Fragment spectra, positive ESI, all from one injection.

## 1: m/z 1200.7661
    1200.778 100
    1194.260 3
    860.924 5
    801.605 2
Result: Ion formula probably C73H108NaO12+. What was isolated is the M+1 isotope of that ion. Retention 205 s.

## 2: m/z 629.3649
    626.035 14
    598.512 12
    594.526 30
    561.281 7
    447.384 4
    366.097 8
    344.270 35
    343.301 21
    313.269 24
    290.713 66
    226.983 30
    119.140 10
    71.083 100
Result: Ion formula probably C38H55NaO4P+. This ion alone may not settle the call. Retention 210 s.

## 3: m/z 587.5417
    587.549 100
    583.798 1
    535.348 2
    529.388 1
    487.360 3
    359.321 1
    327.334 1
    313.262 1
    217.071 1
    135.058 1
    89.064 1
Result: Composition C36H72N2NaO2+; not identified further. This ion alone may not settle the call. Retention 202 s.

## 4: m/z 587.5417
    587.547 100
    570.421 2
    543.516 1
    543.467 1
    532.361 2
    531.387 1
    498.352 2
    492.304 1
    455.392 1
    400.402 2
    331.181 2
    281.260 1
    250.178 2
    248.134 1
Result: Ion formula probably C36H72N2NaO2+. This ion alone may not settle the call. Retention 208 s.

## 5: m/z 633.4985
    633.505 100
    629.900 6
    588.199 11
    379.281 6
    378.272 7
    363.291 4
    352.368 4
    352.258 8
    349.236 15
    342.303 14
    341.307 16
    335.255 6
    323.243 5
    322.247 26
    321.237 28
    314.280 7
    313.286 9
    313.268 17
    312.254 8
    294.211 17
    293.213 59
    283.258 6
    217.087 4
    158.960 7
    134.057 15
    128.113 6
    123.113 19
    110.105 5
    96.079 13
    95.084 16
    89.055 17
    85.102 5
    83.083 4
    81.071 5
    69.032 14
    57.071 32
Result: Low-mass fragments fit 85.102 C6H13+, 81.071 C6H9+. Retention 212 s.

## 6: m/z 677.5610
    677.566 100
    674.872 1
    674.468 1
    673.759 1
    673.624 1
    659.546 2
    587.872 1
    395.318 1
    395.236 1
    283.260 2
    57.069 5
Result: Mass differences fit H2O to 659.546. Low-mass fragments fit 57.069 C4H9+. Ranked ion formulas (unconfirmed): C42H78O4P+, score 0.13. Retention 213 s.

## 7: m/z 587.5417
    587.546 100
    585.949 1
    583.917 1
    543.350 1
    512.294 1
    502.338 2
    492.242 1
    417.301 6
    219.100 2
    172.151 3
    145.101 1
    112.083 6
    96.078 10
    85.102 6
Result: Composition C36H72N2NaO2+; not identified further. This ion alone may not settle the call. Retention 202 s.

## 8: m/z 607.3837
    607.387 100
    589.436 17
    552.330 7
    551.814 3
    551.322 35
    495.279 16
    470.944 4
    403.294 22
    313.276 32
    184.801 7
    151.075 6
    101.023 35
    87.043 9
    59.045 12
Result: Ion formula probably C38H56O4P+. A better scan would help confirm this. Retention 209 s.

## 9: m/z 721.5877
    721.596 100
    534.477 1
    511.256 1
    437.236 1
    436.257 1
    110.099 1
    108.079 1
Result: Ion formula probably C51H77O2+. A better scan would help confirm this. Retention 203 s.

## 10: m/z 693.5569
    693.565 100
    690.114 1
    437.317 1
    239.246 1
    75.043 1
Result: Ion formula probably C40H78NaO7+. A better scan would help confirm this. Retention 213 s.

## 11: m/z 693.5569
    693.565 100 "C40H78NaO7+ precursor"
    689.648 1
    423.389 1
    409.279 1
    239.236 1 "C16H31O+"
    151.071 1 "C7H12NaO2+"
    131.071 1 "C6H11O3+"
    57.068 1 "C4H9+"
    55.054 1 "C4H7+"
Result: C40H78NaO7+; most likely C40H78O7 as [M+Na]+. No structure assigned. A better scan would help confirm this. Retention 213 s.

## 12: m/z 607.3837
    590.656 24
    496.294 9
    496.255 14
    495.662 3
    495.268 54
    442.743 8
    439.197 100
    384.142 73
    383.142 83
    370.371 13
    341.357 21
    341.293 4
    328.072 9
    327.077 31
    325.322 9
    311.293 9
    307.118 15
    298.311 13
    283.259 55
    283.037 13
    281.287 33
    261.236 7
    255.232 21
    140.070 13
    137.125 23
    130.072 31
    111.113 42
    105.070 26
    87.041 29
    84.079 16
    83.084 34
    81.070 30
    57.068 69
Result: Low-mass fragments fit 105.070 C8H9+, 84.079 C5H10N+, 83.084 C6H11+, 81.070 C6H9+, 57.068 C4H9+. Retention 210 s.

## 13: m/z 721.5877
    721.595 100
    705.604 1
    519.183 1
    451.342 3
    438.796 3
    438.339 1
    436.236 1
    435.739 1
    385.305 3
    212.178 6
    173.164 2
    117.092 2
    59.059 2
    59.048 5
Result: Ion formula probably C51H77O2+. A better scan would help confirm this. Retention 207 s.

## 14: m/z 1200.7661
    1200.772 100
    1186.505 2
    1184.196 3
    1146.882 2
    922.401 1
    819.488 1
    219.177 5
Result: Ion formula probably C73H108NaO12+. What was isolated is the M+1 isotope of that ion. Retention 205 s.

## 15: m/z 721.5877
    721.592 100 "C51H77O2+ precursor"
    685.659 2
    679.462 1
    624.850 2
    597.481 3
    532.849 5
    455.326 4 "C33H43O+"
    429.274 6 "C30H37O2+"
    397.268 3
    387.262 3
    283.280 2
    191.078 1
    123.122 1
    117.085 1
    59.050 28 "C3H7O+"
Result: Tentatively CC(=CCCC(C)=CCCC(C)CCCC(C)CCCC(C)=CCC1=C(C)C(=O)c2ccccc2C1=O)CCC=C(C)CCC1C(C)=CCCC1(C)C or a related isomer (C51H76O2, [M+H]+). A better scan would help confirm this. Retention 207 s.
Candidates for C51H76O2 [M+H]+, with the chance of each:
0.60 CC(=CCCC(C)=CCCC(C)CCCC(C)CCCC(C)=CCC1=C(C)C(=O)c2ccccc2C1=O)CCC=C(C)CCC1C(C)=CCCC1(C)C
0.40 none of these

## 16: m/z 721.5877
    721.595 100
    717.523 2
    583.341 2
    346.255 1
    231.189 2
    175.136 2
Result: Ion formula probably C51H77O2+. A better scan would help confirm this. Retention 207 s.

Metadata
Source: Antarctic bacteria
MS platform: Agilent QTOF
Sample: treatment: sodium nitroprusside (SNP); medium: YEME
Dataset: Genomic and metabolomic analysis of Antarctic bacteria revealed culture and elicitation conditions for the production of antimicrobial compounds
Keywords: Metabolome, Antarctic, Bacteria
